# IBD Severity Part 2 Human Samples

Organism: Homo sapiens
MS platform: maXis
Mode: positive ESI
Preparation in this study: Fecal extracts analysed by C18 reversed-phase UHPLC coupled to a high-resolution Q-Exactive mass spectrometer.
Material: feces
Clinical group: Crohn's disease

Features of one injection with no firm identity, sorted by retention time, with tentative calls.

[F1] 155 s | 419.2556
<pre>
m=171.0756;h=999 C7H11N2O3+
m=116.0694;h=973 C5H10NO2+
m=72.0803;h=676 C4H10N+
m=143.0813;h=597 C6H11N2O2+
m=173.1284;h=518 C8H17N2O2+
m=161.0916;h=508 C6H13N2O3+
m=189.0881;h=402
m=86.0951;h=265 C5H12N+
m=98.0596;h=218 C5H8NO+
m=231.1678;h=194 C11H23N2O3+
m=112.0387;h=181 C5H6NO2+
m=117.0736;h=180
m=128.1045;h=149
m=84.0801;h=118 C5H10N+
m=129.1002;h=115 C6H13N2O+
m=172.0796;h=107
m=242.1485;h=106 C11H20N3O3+
m=73.0831;h=102
m=110.0723;h=94
m=84.0434;h=93 C4H6NO+
m=101.0719;h=92 C4H9N2O+
m=270.1417;h=82 C12H20N3O4+
m=60.0443;h=77 C2H6NO+
m=155.1172;h=73 C8H15N2O+
m=136.0760;h=72 C8H10NO+
m=144.0826;h=68
m=183.1131;h=62 C9H15N2O2+
m=173.1037;h=62
</pre>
Tentatively CC(C)CC(NC(=O)C(NC(=O)C(NC(=O)C(N)CO)C(C)O)C(C)C)C(=O)O or a related isomer (C18H34N4O7, [M+H]+).
Possible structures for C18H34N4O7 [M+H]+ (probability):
CC(C)CC(NC(=O)C(NC(=O)C(NC(=O)C(N)CO)C(C)O)C(C)C)C(=O)O (0.22)
CCC(C)C(NC(=O)C(NC(=O)C(NC(=O)C(N)CO)C(C)O)C(C)C)C(=O)O (in silico) (0.04)
something else (0.74)

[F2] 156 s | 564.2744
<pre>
m=187.1071;h=999 C8H15N2O3+
m=249.1224;h=303 C13H17N2O3+
m=288.1560;h=188
m=70.0658;h=170 C4H8N+
m=120.0797;h=143 C8H10N+
m=266.0310;h=118
m=277.1143;h=109
m=250.1304;h=107
m=278.1191;h=104
m=331.1287;h=97 C17H19N2O5+
m=298.1417;h=94
m=314.0945;h=80
m=231.1134;h=80
m=84.0416;h=70
m=202.0804;h=64 C7H12N3O4+
m=546.2761;h=56
m=74.0597;h=56 C3H8NO+
m=314.1423;h=54
m=174.1335;h=53 C6H16N5O+
m=378.1607;h=52
m=110.0721;h=49
m=204.1036;h=48
m=329.1557;h=48
m=358.1690;h=46 C14H24N5O6+
m=270.1411;h=44
m=411.1987;h=44
m=425.0991;h=44
</pre>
Ion C26H38N5O9+, likely [M+H]+ of C26H37N5O9; structure open. This scan alone may not settle the call.
Possible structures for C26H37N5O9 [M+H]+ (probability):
CC(NC(=O)C1CCCN1C(=O)C(NC(=O)C(Cc1ccccc1)NC(=O)C(N)CCC(=O)O)C(C)O)C(=O)O (in silico) (0.14)
something else (0.86)

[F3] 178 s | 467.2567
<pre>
m=120.0799;h=999 C8H10N+
m=86.0958;h=316 C5H12N+
m=221.1269;h=280 C12H17N2O2+
m=176.1063;h=232 C11H14NO+
m=187.1434;h=225 C9H19N2O2+
m=70.0645;h=164 C4H8N+
m=231.1126;h=121 C13H15N2O2+
m=136.0750;h=118 C8H10NO+
m=121.0807;h=104
m=159.0900;h=104 C10H11N2+
m=222.1266;h=95 C16H16N+
m=197.1278;h=94 C10H17N2O2+
m=219.1377;h=83 C14H19O2+
m=226.1531;h=74 C11H20N3O2+
m=87.0965;h=69
m=84.0811;h=67 C5H10N+
m=187.0955;h=65
m=227.0299;h=63 C8H7N2O6+
m=342.2456;h=59
m=72.0806;h=58 C4H10N+
m=111.0750;h=58
m=169.1316;h=57 C9H17N2O+
m=339.2156;h=55
m=177.1075;h=54
m=122.0043;h=52
m=225.1021;h=52 C14H13N2O+
m=395.1665;h=52
m=166.0864;h=51 C9H12NO2+
</pre>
Ion C22H35N4O7+, likely [M+H]+ of C22H34N4O7; structure open. This scan alone may not settle the call.
Possible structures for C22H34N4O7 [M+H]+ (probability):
CC(C)CC(NC(=O)C(NC(=O)C(N)Cc1ccccc1)C(C)O)C(=O)NC(CO)C(=O)O (in silico) (0.12)
CCC(C)C(NC(=O)C(NC(=O)C(N)Cc1ccccc1)C(C)O)C(=O)NC(CO)C(=O)O (in silico) (0.05)
something else (0.83)
